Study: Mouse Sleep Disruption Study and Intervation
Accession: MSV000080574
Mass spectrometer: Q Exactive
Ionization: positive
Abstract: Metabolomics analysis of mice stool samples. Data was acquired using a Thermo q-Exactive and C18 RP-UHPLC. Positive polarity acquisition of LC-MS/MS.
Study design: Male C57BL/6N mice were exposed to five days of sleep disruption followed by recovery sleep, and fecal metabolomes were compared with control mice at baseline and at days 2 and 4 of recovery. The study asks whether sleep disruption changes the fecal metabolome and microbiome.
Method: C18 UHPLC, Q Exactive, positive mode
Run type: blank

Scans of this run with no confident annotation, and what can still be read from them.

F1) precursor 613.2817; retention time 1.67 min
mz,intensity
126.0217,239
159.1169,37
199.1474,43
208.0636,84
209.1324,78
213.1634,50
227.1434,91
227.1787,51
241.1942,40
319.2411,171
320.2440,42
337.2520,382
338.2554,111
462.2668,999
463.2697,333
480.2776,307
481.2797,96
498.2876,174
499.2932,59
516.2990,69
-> Ion formula C26H49N2O10S2+; adduct and structure open.

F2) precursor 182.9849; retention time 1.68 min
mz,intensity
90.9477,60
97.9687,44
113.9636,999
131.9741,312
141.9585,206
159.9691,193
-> Likely inorganic or metal-containing ion. (p = 0.80)

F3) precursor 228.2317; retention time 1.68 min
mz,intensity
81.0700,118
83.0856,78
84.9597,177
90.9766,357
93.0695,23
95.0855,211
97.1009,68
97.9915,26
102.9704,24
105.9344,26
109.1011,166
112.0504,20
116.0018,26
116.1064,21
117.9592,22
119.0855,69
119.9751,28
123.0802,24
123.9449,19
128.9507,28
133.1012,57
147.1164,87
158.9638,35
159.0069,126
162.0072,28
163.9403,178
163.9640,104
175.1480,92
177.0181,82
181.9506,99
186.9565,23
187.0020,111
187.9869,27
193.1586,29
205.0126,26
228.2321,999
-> Likely inorganic or metal-containing ion. A better scan would help confirm this. (p = 0.78)

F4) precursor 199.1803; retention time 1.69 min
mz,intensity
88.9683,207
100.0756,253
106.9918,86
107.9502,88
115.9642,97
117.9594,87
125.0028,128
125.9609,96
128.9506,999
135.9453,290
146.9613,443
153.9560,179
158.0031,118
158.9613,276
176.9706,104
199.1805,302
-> Ion formula C11H23N2O+; adduct and structure open. Another ion of the same compound would help confirm this. Much of the strong signal is not assigned to this ion.

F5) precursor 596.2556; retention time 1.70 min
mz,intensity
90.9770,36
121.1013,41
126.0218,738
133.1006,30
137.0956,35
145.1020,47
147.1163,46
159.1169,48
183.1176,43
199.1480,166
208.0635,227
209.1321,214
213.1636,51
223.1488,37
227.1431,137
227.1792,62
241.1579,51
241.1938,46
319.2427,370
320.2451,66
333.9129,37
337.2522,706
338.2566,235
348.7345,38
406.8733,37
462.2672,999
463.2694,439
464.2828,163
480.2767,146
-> Ion formula C26H46NO10S2+; adduct and structure open. Likely class: Steroids and steroid derivatives. (p = 0.97).
Peak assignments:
- 337.2522: C24H33O+
- 319.2427: C24H31+
- 241.1579: C17H21O+
- 227.1792: C17H23+
- 227.1431: C16H19O+
- 213.1636: C16H21+
- 209.1321: C16H17+
- 208.0635: C7H14NO4S+
- 199.1480: C15H19+
- 183.1176: C14H15+
- 159.1169: C12H15+
- 147.1163: C11H15+
- 145.1020: C11H13+
- 126.0218: C2H8NO3S+
- 121.1013: C9H13+

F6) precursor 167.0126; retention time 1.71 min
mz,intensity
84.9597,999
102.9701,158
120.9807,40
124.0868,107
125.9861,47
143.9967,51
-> Likely inorganic or metal-containing ion. (p = 0.80)

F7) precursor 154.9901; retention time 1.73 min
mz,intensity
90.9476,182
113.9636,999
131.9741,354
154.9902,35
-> Likely inorganic or metal-containing ion. (p = 0.80)

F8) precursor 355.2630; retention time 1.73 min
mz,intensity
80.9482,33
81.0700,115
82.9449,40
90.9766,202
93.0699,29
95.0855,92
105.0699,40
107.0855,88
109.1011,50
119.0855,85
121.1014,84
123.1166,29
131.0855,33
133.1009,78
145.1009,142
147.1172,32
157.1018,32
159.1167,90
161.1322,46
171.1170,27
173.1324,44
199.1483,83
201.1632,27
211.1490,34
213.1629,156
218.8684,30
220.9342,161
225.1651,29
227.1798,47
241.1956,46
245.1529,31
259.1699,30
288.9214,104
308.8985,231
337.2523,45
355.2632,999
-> Ion formula C24H35O2+; adduct and structure open. Likely class: Steroids and steroid derivatives. Possibly formed in the source. (p = 1.00).
Peak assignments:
- 355.2632: C24H35O2+ (precursor)
- 337.2523: C24H33O+
- 259.1699: C17H23O2+
- 245.1529: C16H21O2+
- 241.1956: C18H25+
- 227.1798: C17H23+
- 213.1629: C16H21+
- 201.1632: C15H21+
- 199.1483: C15H19+
- 173.1324: C13H17+
- 171.1170: C13H15+
- 161.1322: C12H17+
- 159.1167: C12H15+
- 157.1018: C12H13+
- 147.1172: C11H15+
- 145.1009: C11H13+
- 133.1009: C10H13+
- 131.0855: C10H11+
- 123.1166: C9H15+
- 121.1014: C9H13+
- 119.0855: C9H11+
- 109.1011: C8H13+
- 107.0855: C8H11+
- 105.0699: C8H9+
- 95.0855: C7H11+
- 93.0699: C7H9+
- 81.0700: C6H9+

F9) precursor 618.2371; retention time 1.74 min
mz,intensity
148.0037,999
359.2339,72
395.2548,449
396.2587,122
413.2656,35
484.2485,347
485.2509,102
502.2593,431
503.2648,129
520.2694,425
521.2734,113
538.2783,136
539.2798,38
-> Tentatively 3-Sulfocholyltaurine, CC(CCC(=O)NCCS(=O)(=O)O)C1CCC2C3C(O)CC4CC(OS(=O)(=O)O)CCC4(C)C3CC(O)C12C or a related isomer (C26H45NO10S2, [M+Na]+). (p = 0.52).
Peak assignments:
- 520.2694: C26H43NNaO6S+
- 502.2593: C25H42O8S+•
- 484.2485: C25H40O7S+•
Ranked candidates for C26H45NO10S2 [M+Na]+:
- 3-Sulfocholyltaurine, CC(CCC(=O)NCCS(=O)(=O)O)C1CCC2C3C(O)CC4CC(OS(=O)(=O)O)CCC4(C)C3CC(O)C12C (0.07)
- CC(CCC(=O)NCCS(=O)(=O)O)C1CCC2C3C(OS(=O)(=O)O)CC4CC(O)CCC4(C)C3CC(O)C12C (0.07)
- CC(CCC(=O)NCCS(=O)(=O)O)C1CCC2C3C(OS(=O)(=O)O)C(O)C4CC(O)CCC4(C)C3CCC12C (0.07)
- something else (0.79)

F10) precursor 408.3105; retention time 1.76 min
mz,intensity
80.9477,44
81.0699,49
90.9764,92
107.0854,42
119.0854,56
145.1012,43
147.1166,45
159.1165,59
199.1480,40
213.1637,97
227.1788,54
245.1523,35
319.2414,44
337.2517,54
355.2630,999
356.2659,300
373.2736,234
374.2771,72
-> Tentatively 7alpha-hydroxy-3-oxo-5beta-cholan-24-oate, CC(CCC(=O)O)C1CCC2C3C(O)CC4CC(=O)CCC4(C)C3CCC12C or a related isomer (C24H38O4, [M+NH4]+). Likely class: Steroids and steroid derivatives. (p = 0.68).
Peak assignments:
- 373.2736: C24H37O3+
- 355.2630: C24H35O2+
- 337.2517: C24H33O+
- 319.2414: C24H31+
- 213.1637: C16H21+
- 199.1480: C15H19+
- 159.1165: C12H15+
- 147.1166: C11H15+
- 145.1012: C11H13+
- 119.0854: C9H11+
- 107.0854: C8H11+
- 81.0699: C6H9+
Ranked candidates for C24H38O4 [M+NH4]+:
- Apocholic acid, CC(CCC(=O)O)C1CCC2=C3CCC4CC(O)CCC4(C)C3CC(O)C21C (0.30)
- 7alpha-hydroxy-3-oxo-5beta-cholan-24-oate, CC(CCC(=O)O)C1CCC2C3C(O)CC4CC(=O)CCC4(C)C3CCC12C (0.12)
- something else (0.58)

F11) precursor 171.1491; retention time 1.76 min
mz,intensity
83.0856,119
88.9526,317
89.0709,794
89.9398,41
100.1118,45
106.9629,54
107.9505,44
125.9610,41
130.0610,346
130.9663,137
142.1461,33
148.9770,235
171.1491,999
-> Ion C9H19N2O+, likely [M+H]+ of C9H18N2O; structure open.

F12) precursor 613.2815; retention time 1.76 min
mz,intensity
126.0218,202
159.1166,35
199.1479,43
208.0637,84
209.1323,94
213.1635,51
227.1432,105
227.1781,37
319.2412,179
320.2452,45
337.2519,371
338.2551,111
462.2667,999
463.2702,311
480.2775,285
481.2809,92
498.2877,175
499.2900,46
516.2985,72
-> Ion formula C26H49N2O10S2+; adduct and structure open.

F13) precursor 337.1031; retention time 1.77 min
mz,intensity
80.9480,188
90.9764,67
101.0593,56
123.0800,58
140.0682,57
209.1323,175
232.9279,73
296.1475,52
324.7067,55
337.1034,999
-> Best ion formula, uncertain: C18H18NaO5+. Another ion of the same compound would help confirm this.

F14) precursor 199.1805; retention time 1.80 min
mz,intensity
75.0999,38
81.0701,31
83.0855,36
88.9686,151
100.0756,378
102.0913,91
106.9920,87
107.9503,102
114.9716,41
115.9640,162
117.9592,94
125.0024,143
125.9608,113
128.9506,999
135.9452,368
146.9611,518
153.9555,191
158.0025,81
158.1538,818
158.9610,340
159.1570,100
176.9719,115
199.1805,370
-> Best ion formula, uncertain: C11H23N2O+. Much of the strong signal is not assigned to this ion.

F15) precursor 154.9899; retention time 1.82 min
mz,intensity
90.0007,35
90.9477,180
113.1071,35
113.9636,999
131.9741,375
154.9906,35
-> Likely inorganic or metal-containing ion. (p = 0.80)

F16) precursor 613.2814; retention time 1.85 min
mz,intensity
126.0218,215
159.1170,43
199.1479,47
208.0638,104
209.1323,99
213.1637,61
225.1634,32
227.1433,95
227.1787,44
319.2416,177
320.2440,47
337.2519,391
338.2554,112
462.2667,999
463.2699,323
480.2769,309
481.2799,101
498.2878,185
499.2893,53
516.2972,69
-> Ion formula C26H49N2O10S2+; adduct and structure open.
